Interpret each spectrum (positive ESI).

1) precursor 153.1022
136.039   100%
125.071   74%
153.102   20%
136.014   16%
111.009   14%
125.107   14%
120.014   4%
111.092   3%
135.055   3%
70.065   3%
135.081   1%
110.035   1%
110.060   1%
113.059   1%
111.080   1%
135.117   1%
Composition C8H13N2O+; not identified further. This ion alone may not settle the call. Much of the strong signal is not assigned to this ion. tR 10.8 min.

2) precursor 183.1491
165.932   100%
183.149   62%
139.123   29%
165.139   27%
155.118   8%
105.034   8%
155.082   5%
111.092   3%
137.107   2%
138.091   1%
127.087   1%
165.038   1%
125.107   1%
Ion formula probably C10H19N2O+. This ion alone may not settle the call. tR 10.9 min.

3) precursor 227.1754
209.165   100% (C12H21N2O+ loss of H2O)
210.113   15%
209.092   11%
100.112   7% (C6H14N+)
100.076   4% (C5H10NO+)
209.128   2%
117.139   2%
116.071   2%
181.097   1%
128.071   1%
Likely formula C12H22N2O2 ([M+H]+, ion C12H23N2O2+). Confidence 0.78. tR 10.9 min.
Chance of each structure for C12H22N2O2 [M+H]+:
- 1,8-diazacyclotetradecane-2,7-dione, O=C1CCCCC(=O)NCCCCCCN1: 12%
- not listed: 88%

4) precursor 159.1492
142.123   100% (C8H16NO+ loss of NH3)
142.086   86%
96.961   63%
115.123   57% (C6H15N2+ loss of C2H4O)
116.107   52% (C6H14NO+ loss of C2H5N)
114.971   25%
141.139   24% (C8H17N2+ loss of H2O)
114.091   21% (C6H12NO+ loss of C2H7N)
131.118   17% (C6H15N2O+ loss of C2H4)
124.967   14%
113.107   13% (C6H13N2+ loss of C2H6O)
141.066   13%
142.094   12%
128.951   12%
141.111   11%
72.081   10% (C4H10N+ loss of C4H9NO)
98.096   10% (C6H12N+ loss of C2H7NO)
100.076   9% (C5H10NO+ loss of C3H9N)
Likely formula C8H18N2O ([M+H]+, ion C8H19N2O+). A better scan would help confirm this. Confidence 0.82. tR 11.1 min.

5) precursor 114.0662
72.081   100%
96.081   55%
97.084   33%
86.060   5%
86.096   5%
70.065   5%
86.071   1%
Likely formula C4H7N3O ([M+H]+, ion C4H8N3O+). Much of the strong signal is not assigned to this ion. tR 11.4 min.

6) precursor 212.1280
167.154   100%
194.118   69% (C11H16NO2+ loss of H2O)
84.081   51% (C5H10N+)
85.065   43% (C5H9O+)
126.128   33% (C8H16N+ loss of C3H2O3)
184.133   16% (C10H18NO2+ loss of CO)
128.071   12% (C6H10NO2+ loss of C5H8O)
195.121   11%
96.081   9% (C6H10N+)
152.107   8% (C9H14NO+ loss of C2H4O2)
112.076   4% (C6H10NO+)
212.128   4% (C11H18NO3+ precursor)
195.076   3%
170.100   3%
139.123   3%
169.097   2%
194.081   2%
142.106   2%
Likely formula C11H17NO3 ([M+H]+, ion C11H18NO3+). Confidence 0.74. tR 11.4 min.

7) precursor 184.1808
166.123   100%
139.123   99% (C8H15N2+ loss of C2H7N)
113.107   86% (C6H13N2+ loss of C4H9N)
167.154   32% (C10H19N2+ loss of NH3)
100.076   30%
166.097   30%
110.060   29%
98.096   29% (C6H12N+ loss of C4H10N2)
140.107   28%
96.081   26% (C6H10N+ loss of C4H12N2)
126.128   16% (C8H16N+ loss of C2H6N2)
167.081   9%
125.107   9% (C7H13N2+ loss of C3H9N)
85.065   8%
124.112   8% (C8H14N+ loss of C2H8N2)
114.091   7%
141.139   5% (C8H17N2+ loss of C2H5N)
156.138   5%
Composition C10H22N3+; not identified further. Confidence 0.99. tR 11.5 min.

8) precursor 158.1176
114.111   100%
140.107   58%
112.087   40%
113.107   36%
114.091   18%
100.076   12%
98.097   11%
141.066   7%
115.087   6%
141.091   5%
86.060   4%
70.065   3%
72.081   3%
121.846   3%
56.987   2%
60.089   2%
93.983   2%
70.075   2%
Ion formula probably C8H16NO2+. The call may need more than this one scan. tR 11.5 min.

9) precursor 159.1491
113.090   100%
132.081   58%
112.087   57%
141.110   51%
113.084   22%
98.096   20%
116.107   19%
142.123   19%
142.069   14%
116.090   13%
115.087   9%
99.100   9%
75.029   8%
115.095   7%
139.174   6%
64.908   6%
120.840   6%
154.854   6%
Ion formula probably C8H19N2O+. Much of the strong signal is not assigned to this ion. tR 11.6 min.

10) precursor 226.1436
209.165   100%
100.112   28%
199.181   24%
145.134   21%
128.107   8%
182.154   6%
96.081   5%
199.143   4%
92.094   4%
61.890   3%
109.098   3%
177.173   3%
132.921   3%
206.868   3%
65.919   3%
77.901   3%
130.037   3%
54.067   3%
Likely formula C12H19NO3 ([M+H]+, ion C12H20NO3+). Much of the strong signal is not assigned to this ion. tR 11.6 min.

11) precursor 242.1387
114.091   100% (C6H12NO+)
224.128   79% (C12H18NO3+ loss of H2O)
225.124   27%
206.118   17% (C12H16NO2+ loss of 2 H2O)
223.144   16%
224.148   15%
225.160   7%
115.075   6% (C6H11O2+)
198.149   5% (C11H20NO2+ loss of CO2)
205.134   3%
178.122   2%
224.001   2%
128.071   2%
143.118   2%
96.081   2%
180.139   2%
115.095   1%
196.097   1%
Likely formula C12H19NO4 ([M+H]+, ion C12H20NO4+). Confidence 0.85. tR 11.8 min.

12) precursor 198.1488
198.149   100% (C11H20NO2+ precursor)
116.107   47% (C6H14NO+ loss of C5H6O)
81.070   26% (C6H9+)
99.080   18% (C6H11O+ loss of C5H9NO)
98.096   11% (C6H12N+)
142.086   9% (C7H12NO2+ loss of C4H8)
169.134   9%
100.076   9% (C5H10NO+ loss of C6H10O)
180.150   6%
114.091   5% (C6H12NO+ loss of C5H8O)
170.137   5%
180.102   5%
79.054   2%
124.076   2%
181.097   2%
170.154   1%
180.138   1%
122.096   1%
Likely formula C11H19NO2 ([M+H]+, ion C11H20NO2+). Confidence 0.89. tR 11.8 min.
Chance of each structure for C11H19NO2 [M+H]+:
- C=CCCC(=O)NCCCCCC=O (in silico): 13%
- N-(3-hydroxy-2,2-dimethylcyclobutyl)-3-methylbut-2-enamide, CC(C)=CC(=O)NC1CC(O)C1(C)C: 9%
- N-(4-hydroxycyclohexyl)-3-methylbut-2-enamide, CC(C)=CC(=O)NC1CCC(O)CC1: 3%
- not listed: 75%

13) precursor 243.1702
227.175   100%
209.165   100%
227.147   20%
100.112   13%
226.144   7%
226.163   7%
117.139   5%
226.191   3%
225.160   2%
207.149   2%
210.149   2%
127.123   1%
Ion formula probably C12H23N2O3+. tR 11.8 min.

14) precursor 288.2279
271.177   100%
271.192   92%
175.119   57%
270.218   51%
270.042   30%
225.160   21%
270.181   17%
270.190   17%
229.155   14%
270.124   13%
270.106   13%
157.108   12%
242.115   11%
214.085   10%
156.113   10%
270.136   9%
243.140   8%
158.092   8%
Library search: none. Formula: undetermined. Precursor loses H2O to 270.218, C3H9N to 229.155. tR 11.9 min.

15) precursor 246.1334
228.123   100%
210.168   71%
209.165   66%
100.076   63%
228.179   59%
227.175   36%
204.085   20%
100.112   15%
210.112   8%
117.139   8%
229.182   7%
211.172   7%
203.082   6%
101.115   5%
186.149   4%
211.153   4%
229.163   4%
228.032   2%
Ion formula probably C11H20NO5+. Much of the strong signal is not assigned to this ion. tR 12.0 min.

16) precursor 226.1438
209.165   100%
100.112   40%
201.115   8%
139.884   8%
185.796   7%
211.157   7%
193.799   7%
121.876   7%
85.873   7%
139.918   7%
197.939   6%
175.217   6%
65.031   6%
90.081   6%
Ion formula probably C12H20NO3+. Much of the strong signal is not assigned to this ion. tR 12.1 min.

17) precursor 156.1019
96.081   100% (C6H10N+ loss of C2H4O2)
138.091   85% (C8H12NO+ loss of H2O)
110.071   49%
128.107   36% (C7H14NO+ loss of CO)
137.107   36%
139.075   23% (C8H11O2+ loss of NH3)
114.091   19% (C6H12NO+ loss of C2H2O)
110.096   12% (C7H12N+ loss of CH2O2)
156.102   10% (C8H14NO2+ precursor)
112.076   10%
114.066   5%
120.081   4%
139.087   3%
138.055   3%
139.123   3%
115.095   3%
79.054   3%
109.064   2%
Likely formula C8H13NO2 ([M+H]+, ion C8H14NO2+). Confidence 0.83. tR 12.2 min.

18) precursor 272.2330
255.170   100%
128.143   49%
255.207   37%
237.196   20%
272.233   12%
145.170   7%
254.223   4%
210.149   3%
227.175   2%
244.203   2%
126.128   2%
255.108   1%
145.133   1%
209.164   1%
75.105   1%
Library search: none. Formula: undetermined. Precursor loses NH3 to 255.207, H2O + NH3 to 237.196. By mass alone: 145.170 C8H21N2+, 128.143 C8H18N+. tR 12.2 min.

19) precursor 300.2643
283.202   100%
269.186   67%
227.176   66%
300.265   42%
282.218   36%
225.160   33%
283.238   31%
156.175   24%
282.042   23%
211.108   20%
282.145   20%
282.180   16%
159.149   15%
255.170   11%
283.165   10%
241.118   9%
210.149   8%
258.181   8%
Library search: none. Formula: undetermined. Precursor loses NH3 to 283.238. By mass alone: 156.175 C10H22N+. tR 12.2 min.

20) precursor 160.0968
128.071   100% (C6H10NO2+ loss of CH4O)
142.123   41%
116.126   21%
116.107   18% (C6H14NO+ loss of CO2)
142.086   13% (C7H12NO2+ loss of H2O)
115.123   12%
143.126   11%
117.110   8%
114.091   8% (C6H12NO+ loss of CH2O2)
143.070   7% (C7H11O3+ loss of NH3)
143.154   7%
100.076   6% (C5H10NO+ loss of C2H4O2)
132.081   5%
101.060   5% (C5H9O2+ loss of C2H5NO)
54.900   5%
114.032   5%
155.031   4%
139.869   4%
Likely formula C7H13NO3 ([M+H]+, ion C7H14NO3+). Confidence 0.81. tR 12.3 min.

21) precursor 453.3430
435.333   100% (C24H43N4O3+ loss of H2O)
453.343   43% (C24H45N4O4+ precursor)
336.228   13% (C18H30N3O3+)
209.165   11% (C12H21N2O+)
354.239   6% (C18H32N3O4+ loss of C6H13N)
226.191   6% (C12H24N3O+)
210.149   3%
417.322   3%
337.212   3%
436.281   2%
343.307   2%
435.301   1%
326.280   1%
435.288   1%
335.244   1%
[M+H]+ of C24H44N4O4; best candidate, uncertain: O=C1CCCCC(=O)NCCCCCCNC(=O)CCCCC(=O)NCCCCCCN1. Class: Lactams. Confidence 0.63. tR 12.4 min.
Chance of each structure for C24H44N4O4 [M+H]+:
- O=C1CCCCC(=O)NCCCCCCNC(=O)CCCCC(=O)NCCCCCCN1: 63%
- O=C1CCCCCNC(=O)CCCCCNC(=O)CCCCCNC(=O)CCCCCN1: 8%
- not listed: 29%

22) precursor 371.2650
354.239   100% (C18H32N3O4+ loss of NH3)
337.212   42%
244.202   14% (C12H26N3O2+)
336.228   11% (C18H30N3O3+ loss of H2O + NH3)
371.265   7% (C18H35N4O4+ precursor)
353.255   6% (C18H33N4O3+ loss of H2O)
227.176   5% (C12H23N2O2+)
354.214   3%
353.207   2%
210.149   2%
240.134   1%
[M+H]+ of C18H34N4O4; a weak lead is N'-[6-[(6-amino-6-oxohexanoyl)amino]hexyl]hexanediamide, NC(=O)CCCCC(=O)NCCCCCCNC(=O)CCCCC(N)=O or something close to it. Confidence 0.50. tR 12.4 min.
Chance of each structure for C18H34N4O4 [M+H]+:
- N'-[6-[(6-amino-6-oxohexanoyl)amino]hexyl]hexanediamide, NC(=O)CCCCC(=O)NCCCCCCNC(=O)CCCCC(N)=O: 39%
- not listed: 61%

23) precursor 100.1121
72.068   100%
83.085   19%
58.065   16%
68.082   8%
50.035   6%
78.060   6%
Likely formula C6H13N ([M+H]+, ion C6H14N+). Much of the strong signal is not assigned to this ion. tR 12.5 min.

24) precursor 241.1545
223.144   100% (C12H19N2O2+ loss of H2O)
224.128   59% (C12H18NO3+ loss of NH3)
224.148   46%
114.091   16% (C6H12NO+)
143.118   8% (C7H15N2O+ loss of C5H6O2)
195.149   6% (C11H19N2O+ loss of CH2O2)
205.134   6% (C12H17N2O+ loss of 2 H2O)
241.155   5% (C12H21N2O3+ precursor)
113.107   4% (C6H13N2+)
223.108   4%
197.165   4% (C11H21N2O+ loss of CO2)
128.071   4% (C6H10NO2+)
213.160   4% (C11H21N2O2+ loss of CO)
100.112   4%
96.081   3%
127.123   2%
199.144   2%
195.112   2%
Likely formula C12H20N2O3 ([M+H]+, ion C12H21N2O3+). Confidence 0.83. tR 12.6 min.

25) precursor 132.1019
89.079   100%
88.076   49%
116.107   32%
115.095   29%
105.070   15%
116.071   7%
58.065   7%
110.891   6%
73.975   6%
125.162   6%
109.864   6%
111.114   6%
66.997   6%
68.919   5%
Likely formula C6H13NO2 ([M+H]+, ion C6H14NO2+). Much of the strong signal is not assigned to this ion. tR 12.8 min.

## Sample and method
Source given for the study: environmental samples
Instrument: LTQ Orbitrap Velos Pro
Material: stream water
Time: day 0
Health: hydraulic fracturing unimpacted
Setting: West Elk stream
Treatment: DBNPA biocide
Microcosm type: abiotic
Project: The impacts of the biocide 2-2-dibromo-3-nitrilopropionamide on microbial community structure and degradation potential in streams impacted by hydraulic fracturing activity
